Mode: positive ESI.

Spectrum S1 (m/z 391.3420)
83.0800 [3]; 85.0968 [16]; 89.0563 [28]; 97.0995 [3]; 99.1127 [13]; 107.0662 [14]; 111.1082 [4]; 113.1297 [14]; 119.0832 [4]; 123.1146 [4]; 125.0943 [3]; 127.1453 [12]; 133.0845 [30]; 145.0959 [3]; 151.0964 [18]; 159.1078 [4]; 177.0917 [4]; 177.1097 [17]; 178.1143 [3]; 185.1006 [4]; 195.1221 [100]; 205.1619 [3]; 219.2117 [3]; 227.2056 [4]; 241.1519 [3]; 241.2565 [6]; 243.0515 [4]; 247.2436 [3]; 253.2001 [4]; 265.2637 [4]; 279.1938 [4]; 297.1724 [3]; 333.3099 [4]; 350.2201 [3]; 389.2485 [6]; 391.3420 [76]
Ion C22H47O5+, likely [M+H]+ of C22H46O5; structure open. This scan alone may not settle the call. Confidence 0.78. RT 5.1 min.
Ranked candidates for C22H46O5 [M+H]+: 2-[2-[2-(2-tetradecoxyethoxy)ethoxy]ethoxy]ethanol, CCCCCCCCCCCCCCOCCOCCOCCOCCO: 0.28 | 2-[2-[2-(2-tetradecan-6-yloxyethoxy)ethoxy]ethoxy]ethanol, CCCCCCCCC(CCCCC)OCCOCCOCCOCCO: 0.05 | 2-[2-[2-(2-tetradecan-7-yloxyethoxy)ethoxy]ethoxy]ethanol, CCCCCCCC(CCCCCC)OCCOCCOCCOCCO: 0.03 | other: 0.64
Fragment ions: 151.0964: C6H15O4+ | 195.1221: C8H19O5+ | 391.3420: C22H47O5+ precursor

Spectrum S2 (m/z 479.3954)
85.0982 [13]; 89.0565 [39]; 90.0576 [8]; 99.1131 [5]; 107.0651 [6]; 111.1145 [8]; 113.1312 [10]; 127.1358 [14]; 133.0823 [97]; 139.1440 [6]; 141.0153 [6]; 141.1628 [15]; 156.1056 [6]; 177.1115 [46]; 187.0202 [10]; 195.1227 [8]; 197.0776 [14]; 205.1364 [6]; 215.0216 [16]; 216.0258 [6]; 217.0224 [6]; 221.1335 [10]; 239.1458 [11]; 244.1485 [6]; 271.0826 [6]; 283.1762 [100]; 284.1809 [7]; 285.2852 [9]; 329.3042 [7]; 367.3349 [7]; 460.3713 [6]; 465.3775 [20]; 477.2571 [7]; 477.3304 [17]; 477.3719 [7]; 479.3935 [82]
Ion formula probably C26H55O7+. RT 5.0 min.

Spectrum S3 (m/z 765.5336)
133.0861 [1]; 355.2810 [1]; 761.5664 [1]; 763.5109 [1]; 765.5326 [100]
Ion formula probably C42H79NaO8P+. This ion alone may not settle the call. RT 5.0 min.

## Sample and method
Organism or sample type: Homo sapiens
Mass spectrometer: maXis
Clinical group: healthy
Material: skin
Data set: DrugMetabolism
Accession: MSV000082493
